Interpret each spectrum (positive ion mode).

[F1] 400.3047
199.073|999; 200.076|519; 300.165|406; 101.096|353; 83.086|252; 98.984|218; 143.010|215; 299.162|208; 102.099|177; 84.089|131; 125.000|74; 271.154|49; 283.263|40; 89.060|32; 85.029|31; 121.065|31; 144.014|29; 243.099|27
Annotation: Tentative composition C22H42NO5+. A better scan would help confirm this. Much of the strong signal is not assigned to this ion. RT 10.5 min.

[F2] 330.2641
312.326|999; 76.040|793 "C2H6NO2+"; 113.060|526 "C6H9O2+"; 95.086|450 "C7H11+"; 131.070|445 "C6H11O3+ loss of C12H25NO"; 109.101|352 "C8H13+"; 81.070|316 "C6H9+"; 85.065|298 "C5H9O+"; 312.255|250; 83.086|248 "C6H11+"; 97.101|207 "C7H13+"; 121.101|203 "C9H13+"; 282.316|182; 103.039|161 "C4H7O3+"; 95.049|155 "C6H7O+"; 135.117|145 "C10H15+ loss of C8H21NO4"; 295.228|144; 107.086|128 "C8H11+"
Annotation: Composition C18H36NO4+; not identified further. RT 10.5 min.

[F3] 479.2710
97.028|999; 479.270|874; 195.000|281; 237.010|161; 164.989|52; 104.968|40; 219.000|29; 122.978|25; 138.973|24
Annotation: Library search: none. Tentative formulas, best first: C20H39N4O9+ 0.17. By mass alone: 97.028 C5H5O2+. RT 10.5 min.

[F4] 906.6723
117.091|999 "C6H13O2+"; 175.133|401 "C9H19O3+"; 115.075|237 "C6H11O2+"; 233.175|139 "C12H25O4+"; 99.080|93 "C6H11O+"; 87.044|71 "C4H7O2+"; 101.096|62 "C6H13O+"; 97.065|48 "C6H9O+"; 157.122|44 "C9H17O2+"; 447.348|34; 81.070|31; 291.216|25; 159.138|23
Annotation: [M+NH4]+ of C45H92O16, probably CC(O)COC(C)COC(C)COC(C)COC(C)COC(C)COC(C)COC(C)COC(C)COC(C)COC(C)COC(C)COC(C)COC(C)COC(C)CO. Class: Organooxygen compounds. RT 10.5 min.
Chance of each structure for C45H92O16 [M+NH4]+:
CC(O)COC(C)COC(C)COC(C)COC(C)COC(C)COC(C)COC(C)COC(C)COC(C)COC(C)COC(C)COC(C)COC(C)COC(C)CO, p=0.77
not listed, p=0.23

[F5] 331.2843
83.086|999 "C6H11+"; 95.086|868 "C7H11+"; 313.274|819 "C19H37O3+ loss of H2O"; 81.070|684 "C6H9+"; 109.101|550 "C8H13+"; 149.060|436; 85.101|395 "C6H13+"; 97.101|336 "C7H13+"; 155.143|263 "C10H19O+ loss of C9H20O3"; 123.117|262 "C9H15+"; 239.237|237 "C16H31O+ loss of C3H8O3"; 119.086|194 "C9H11+"; 139.148|186 "C10H19+ loss of C9H20O4"; 133.101|172 "C10H13+ loss of C9H26O4"; 93.070|171 "C7H9+"; 121.101|169 "C9H13+"; 107.086|169 "C8H11+"; 91.054|165 "C7H7+"
Annotation: A weak lead: MG 16:0, C19H38O4, [M+H]+. RT 10.5 min.

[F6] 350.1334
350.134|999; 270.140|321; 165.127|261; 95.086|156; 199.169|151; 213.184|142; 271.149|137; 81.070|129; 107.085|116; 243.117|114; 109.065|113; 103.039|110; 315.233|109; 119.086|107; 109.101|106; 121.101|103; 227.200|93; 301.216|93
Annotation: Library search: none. No confident formula. By mass alone: 165.127 C11H17O+, 121.101 C9H13+, 119.086 C9H11+, 109.101 C8H13+, 109.065 C7H9O+, 107.085 C8H11+, 103.039 C4H7O3+, 95.086 C7H11+, 81.070 C6H9+. RT 10.6 min.

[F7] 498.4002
89.060|999 "C4H9O2+"; 133.086|625 "C6H13O3+"; 177.112|194 "C8H17O4+"; 85.101|185 "C6H13+"; 481.373|161 "C25H53O8+ loss of NH3"; 327.201|142 "C14H31O8+ loss of C11H25N"; 243.232|60 "C15H31O2+"; 287.258|49; 117.091|45 "C6H13O2+"; 87.044|44 "C4H7O2+"; 97.101|40 "C7H13+"; 155.180|37; 283.175|32; 99.117|32; 221.138|30; 81.070|29; 95.086|28; 239.149|27
Annotation: [M+NH4]+ of C25H52O8; a weak lead is CCCCCCCCCCCOCCOCCOCCOCCOCCOCCOCCO or something close to it. RT 10.6 min.
Chance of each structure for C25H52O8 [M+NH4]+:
CCCCCCCCCCCOCCOCCOCCOCCOCCOCCOCCO, p=0.55
not listed, p=0.45

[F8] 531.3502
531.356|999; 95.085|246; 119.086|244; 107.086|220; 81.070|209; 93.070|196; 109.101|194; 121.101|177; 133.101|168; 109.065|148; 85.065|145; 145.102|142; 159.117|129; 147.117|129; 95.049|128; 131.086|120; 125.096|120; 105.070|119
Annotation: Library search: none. Tentative formulas, best first: C32H51O4S+ 0.87. Assuming C32H51O4S+: main product ions: 159.117 C12H15+, 147.117 C11H15+, 145.102 C11H13+, 133.101 C10H13+, 131.086 C10H11+, 125.096 C8H13O+, 121.101 C9H13+, 119.086 C9H11+, 109.101 C8H13+, 109.065 C7H9O+, 107.086 C8H11+, 105.070 C8H9+, 95.085 C7H11+, 95.049 C6H7O+, 93.070 C7H9+, 85.065 C5H9O+, 81.070 C6H9+. RT 10.6 min.

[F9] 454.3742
89.060|999 "C4H9O2+"; 133.086|561 "C6H13O3+"; 283.175|233 "C12H27O7+ loss of C11H25N"; 437.347|207 "C23H49O7+ loss of NH3"; 177.112|185 "C8H17O4+"; 85.101|180 "C6H13+"; 243.232|62 "C15H31O2+"; 97.101|35; 239.149|34; 337.227|33; 195.123|33; 287.258|30; 155.179|29; 99.117|28; 87.044|27; 117.091|27; 107.070|26
Annotation: [M+NH4]+ of C23H48O7; a weak lead is CCCCCCCCCCCOCCOCCOCCOCCOCCOCCO or something close to it. RT 10.7 min.
Chance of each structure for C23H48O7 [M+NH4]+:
CCCCCCCCCCCOCCOCCOCCOCCOCCOCCO, p=0.66
not listed, p=0.34

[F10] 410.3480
89.060|999; 133.086|603; 393.321|303 "C21H45O6+ loss of NH3"; 239.149|295 "C10H23O6+ loss of C11H25N"; 85.101|200 "C6H13+"; 177.112|121; 243.232|54; 151.097|48 "C6H15O4+"; 195.123|37; 97.101|33; 107.070|25; 99.117|24; 287.258|24; 155.179|23
Annotation: [M+NH4]+ of C21H44O6; a weak lead is 2-[2-[2-[2-(2-undecoxyethoxy)ethoxy]ethoxy]ethoxy]ethanol, CCCCCCCCCCCOCCOCCOCCOCCOCCO or something close to it. RT 10.7 min.
Chance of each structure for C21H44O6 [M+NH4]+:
2-[2-[2-[2-(2-undecoxyethoxy)ethoxy]ethoxy]ethoxy]ethanol, CCCCCCCCCCCOCCOCCOCCOCCOCCO, p=0.66
CC(C)CCCCCCCCOCCOCCOCCOCCOCCO, p=0.05
not listed, p=0.29

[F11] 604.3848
177.127|999 "C12H17O+"; 263.164|638 "C16H23O3+"; 207.102|594 "C12H15O3+"; 87.044|334 "C4H7O2+"; 121.065|169 "C8H9O+"; 163.075|123 "C10H11O2+"; 219.138|80 "C14H19O2+"; 475.233|27
Annotation: [M+NH4]+ of C34H50O8, probably Cc1cc(CCC(=O)OCCOCCOCCOC(=O)CCc2cc(C)c(O)c(C(C)(C)C)c2)cc(C(C)(C)C)c1O. RT 10.7 min.
Chance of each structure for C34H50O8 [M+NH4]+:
Cc1cc(CCC(=O)OCCOCCOCCOC(=O)CCc2cc(C)c(O)c(C(C)(C)C)c2)cc(C(C)(C)C)c1O, p=0.85
not listed, p=0.15

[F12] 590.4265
89.060|999; 133.086|738; 291.232|431 "C19H31O2+"; 247.206|283 "C17H27O+"; 121.065|272 "C8H9O+"; 85.101|229 "C6H13+"; 177.112|223; 165.091|198 "C10H13O2+"; 573.399|191 "C31H57O9+ loss of NH3"; 87.044|148 "C4H7O2+"; 147.080|107 "C10H11O+"; 447.259|102 "C22H39O9+ loss of C9H21N"; 209.117|79 "C12H17O3+"; 335.258|79; 131.070|58 "C6H11O3+"; 149.096|56 "C10H13O+"; 590.425|45 "C31H60NO9+ (precursor)"; 163.112|41 "C11H15O+"
Annotation: [M+NH4]+ of C31H56O9; a weak lead is CCCCCCCCCc1ccc(OCCOCCOCCOCCOCCOCCOCCOCCO)cc1 or something close to it. RT 10.7 min.
Chance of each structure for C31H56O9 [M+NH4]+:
CCCCCCCCCc1ccc(OCCOCCOCCOCCOCCOCCOCCOCCO)cc1, p=0.30
CCCCCCC(C)(C)c1ccc(OCCOCCOCCOCCOCCOCCOCCOCCO)cc1, p=0.20
not listed, p=0.50

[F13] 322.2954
89.060|999; 151.096|824 "C6H15O4+ loss of C11H25N"; 133.086|294; 305.269|227 "C17H37O4+ loss of NH3"; 85.101|194 "C6H13+"; 107.070|64 "C4H11O3+"; 243.232|22; 97.101|21; 99.117|21
Annotation: [M+NH4]+ of C17H36O4; a weak lead is 2-[2-(2-undecoxyethoxy)ethoxy]ethanol, CCCCCCCCCCCOCCOCCOCCO or something close to it. Class: Organooxygen compounds. RT 10.7 min.
Chance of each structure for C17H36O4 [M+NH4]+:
2-[2-(2-undecoxyethoxy)ethoxy]ethanol, CCCCCCCCCCCOCCOCCOCCO, p=0.69
2-[2-[2-(9-methyldecoxy)ethoxy]ethoxy]ethanol, CC(C)CCCCCCCCOCCOCCOCCO, p=0.07
not listed, p=0.24

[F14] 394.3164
227.201|999; 95.086|599 "C7H11+"; 107.086|522 "C8H11+"; 109.101|470 "C8H13+"; 121.101|415 "C9H13+"; 93.070|407 "C7H9+"; 249.185|406; 81.070|398 "C6H9+"; 133.101|391 "C10H13+"; 119.086|382 "C9H11+"; 105.070|350 "C8H9+"; 147.117|330 "C11H15+"; 135.117|298 "C10H15+"; 95.049|295 "C6H7O+"; 145.101|293 "C11H13+"; 359.258|269; 85.065|256 "C5H9O+"; 159.117|255 "C12H15+"
Annotation: Tentative composition C20H44NO6+. Another ion of the same compound would help confirm this. RT 10.7 min.

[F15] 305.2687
89.060|999; 151.097|361 "C6H15O4+ loss of C11H22"; 121.101|322 "C9H13+ loss of C8H24O4"; 85.101|186 "C6H13+"; 133.086|180; 123.117|151 "C9H15+ loss of C8H22O4"; 81.070|112 "C6H9+"; 95.086|108 "C7H11+"; 287.234|95; 109.101|80 "C8H13+ loss of C9H24O4"; 147.117|77 "C11H15+ loss of C6H22O4"; 107.086|72 "C8H11+ loss of C9H26O4"; 83.086|70 "C6H11+"; 93.070|65 "C7H9+"; 119.086|64 "C9H11+ loss of C8H26O4"; 107.070|63 "C4H11O3+ loss of C13H26O"; 223.169|61; 97.101|55 "C7H13+"
Annotation: [M+H]+ of C17H36O4; a weak lead is 2-[2-(2-undecoxyethoxy)ethoxy]ethanol, CCCCCCCCCCCOCCOCCOCCO or something close to it. RT 10.7 min.
Chance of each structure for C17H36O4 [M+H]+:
2-[2-(2-undecoxyethoxy)ethoxy]ethanol, CCCCCCCCCCCOCCOCCOCCO, p=0.57
not listed, p=0.43

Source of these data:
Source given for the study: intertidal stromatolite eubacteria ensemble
Mass spectrometer: Q Exactive
Study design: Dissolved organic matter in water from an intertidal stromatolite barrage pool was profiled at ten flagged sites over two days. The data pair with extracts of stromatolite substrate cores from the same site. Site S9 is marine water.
Material: pool water (dissolved organic matter)
Extract: methanol (100%)
Site: S2
Setting: stromatolite barrage pool
Method: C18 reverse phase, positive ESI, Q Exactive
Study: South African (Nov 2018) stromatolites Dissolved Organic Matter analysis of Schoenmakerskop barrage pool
